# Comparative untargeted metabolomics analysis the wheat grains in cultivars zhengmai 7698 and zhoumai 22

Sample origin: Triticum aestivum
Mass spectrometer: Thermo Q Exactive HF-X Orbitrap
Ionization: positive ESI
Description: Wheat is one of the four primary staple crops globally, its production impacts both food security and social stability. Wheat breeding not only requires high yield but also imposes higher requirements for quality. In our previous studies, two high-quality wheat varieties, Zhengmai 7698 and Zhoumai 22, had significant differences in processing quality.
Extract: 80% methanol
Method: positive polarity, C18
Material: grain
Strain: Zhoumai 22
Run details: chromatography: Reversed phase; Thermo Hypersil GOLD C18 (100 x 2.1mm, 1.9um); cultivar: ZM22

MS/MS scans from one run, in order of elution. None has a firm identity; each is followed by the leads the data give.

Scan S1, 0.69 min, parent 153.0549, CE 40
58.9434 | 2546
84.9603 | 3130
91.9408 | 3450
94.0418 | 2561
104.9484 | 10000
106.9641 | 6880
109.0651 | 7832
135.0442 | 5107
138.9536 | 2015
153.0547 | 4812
Likely formula C8H8O3 ([M+H]+, ion C8H9O3+). Some main peaks are unassigned, so the spectrum may be mixed. The spectrum may be mixed.

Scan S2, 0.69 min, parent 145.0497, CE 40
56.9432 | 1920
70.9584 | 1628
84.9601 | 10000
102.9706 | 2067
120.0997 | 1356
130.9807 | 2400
Best ion formula, uncertain: C6H9O4+. Some main peaks are unassigned, so the spectrum may be mixed. The spectrum may be mixed.

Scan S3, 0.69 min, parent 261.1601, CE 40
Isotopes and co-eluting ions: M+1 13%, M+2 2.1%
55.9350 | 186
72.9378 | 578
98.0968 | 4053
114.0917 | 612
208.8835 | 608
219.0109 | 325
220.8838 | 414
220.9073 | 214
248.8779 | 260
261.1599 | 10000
Likely inorganic or metal-containing ion. A better scan would help confirm this.

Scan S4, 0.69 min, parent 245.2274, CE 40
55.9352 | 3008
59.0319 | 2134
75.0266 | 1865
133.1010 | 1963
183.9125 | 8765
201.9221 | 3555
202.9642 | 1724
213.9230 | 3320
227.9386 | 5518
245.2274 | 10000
Small ions: 133.1010 C10H13+. Formula: undetermined. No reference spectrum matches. The spectrum may be mixed.

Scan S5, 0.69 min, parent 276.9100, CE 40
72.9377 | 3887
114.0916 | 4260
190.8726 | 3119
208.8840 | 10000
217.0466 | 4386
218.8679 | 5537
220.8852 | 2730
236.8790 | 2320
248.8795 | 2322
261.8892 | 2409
Likely inorganic or metal-containing ion. The spectrum may be mixed.

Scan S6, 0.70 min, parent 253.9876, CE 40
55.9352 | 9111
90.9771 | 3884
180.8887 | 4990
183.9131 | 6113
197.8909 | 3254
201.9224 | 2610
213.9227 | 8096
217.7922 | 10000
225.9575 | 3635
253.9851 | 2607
Likely inorganic or metal-containing ion. The spectrum may be mixed.

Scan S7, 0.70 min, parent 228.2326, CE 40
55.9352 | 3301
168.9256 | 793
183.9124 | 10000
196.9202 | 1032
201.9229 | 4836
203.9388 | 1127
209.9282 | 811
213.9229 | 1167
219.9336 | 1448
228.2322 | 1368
Likely inorganic or metal-containing ion. The spectrum may be mixed.

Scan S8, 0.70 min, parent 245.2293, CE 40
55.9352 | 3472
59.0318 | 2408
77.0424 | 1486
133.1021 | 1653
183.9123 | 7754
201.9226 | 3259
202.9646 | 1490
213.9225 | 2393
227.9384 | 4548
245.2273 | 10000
Formula: undetermined. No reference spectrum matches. The spectrum may be mixed.

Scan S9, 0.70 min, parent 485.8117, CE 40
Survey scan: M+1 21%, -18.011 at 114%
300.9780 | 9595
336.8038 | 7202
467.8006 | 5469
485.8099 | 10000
Likely inorganic or metal-containing ion. A better scan would help confirm this.

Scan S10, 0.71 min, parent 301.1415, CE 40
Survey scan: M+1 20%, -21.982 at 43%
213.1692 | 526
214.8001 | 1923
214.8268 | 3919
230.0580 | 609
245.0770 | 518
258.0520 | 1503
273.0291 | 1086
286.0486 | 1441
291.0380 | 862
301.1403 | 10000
Composition C16H22NaO4+; not identified further. Another ion of the same compound would help confirm this.

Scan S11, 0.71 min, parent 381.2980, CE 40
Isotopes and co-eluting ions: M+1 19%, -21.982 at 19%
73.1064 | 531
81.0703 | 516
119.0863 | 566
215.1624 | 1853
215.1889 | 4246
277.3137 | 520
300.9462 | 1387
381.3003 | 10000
Small ions: 119.0863 C9H11+, 81.0703 C6H9+. Formula: undetermined. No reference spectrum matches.

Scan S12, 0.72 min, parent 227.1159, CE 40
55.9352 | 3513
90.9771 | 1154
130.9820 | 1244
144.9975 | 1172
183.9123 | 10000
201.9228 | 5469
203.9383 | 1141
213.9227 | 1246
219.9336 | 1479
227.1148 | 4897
Composition C12H16N2NaO+; not identified further. Another ion of the same compound would help confirm this. Some main peaks are unassigned, so the spectrum may be mixed. The spectrum may be mixed.

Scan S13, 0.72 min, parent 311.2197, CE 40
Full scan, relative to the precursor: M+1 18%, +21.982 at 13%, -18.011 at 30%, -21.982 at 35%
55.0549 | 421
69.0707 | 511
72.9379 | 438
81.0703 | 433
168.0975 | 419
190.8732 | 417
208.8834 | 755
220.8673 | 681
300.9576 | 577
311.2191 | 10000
Composition C16H32NaO4+; not identified further. Another ion of the same compound would help confirm this.

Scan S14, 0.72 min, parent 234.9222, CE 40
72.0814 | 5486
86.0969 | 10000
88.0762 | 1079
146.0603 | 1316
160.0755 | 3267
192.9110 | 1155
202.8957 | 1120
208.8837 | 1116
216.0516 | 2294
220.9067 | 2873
Likely inorganic or metal-containing ion. A better scan would help confirm this. The spectrum may be mixed.

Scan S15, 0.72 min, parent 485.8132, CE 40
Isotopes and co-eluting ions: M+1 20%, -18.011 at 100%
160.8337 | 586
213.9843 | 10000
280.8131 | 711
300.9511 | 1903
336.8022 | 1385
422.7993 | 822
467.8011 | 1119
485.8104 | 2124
Likely inorganic or metal-containing ion.
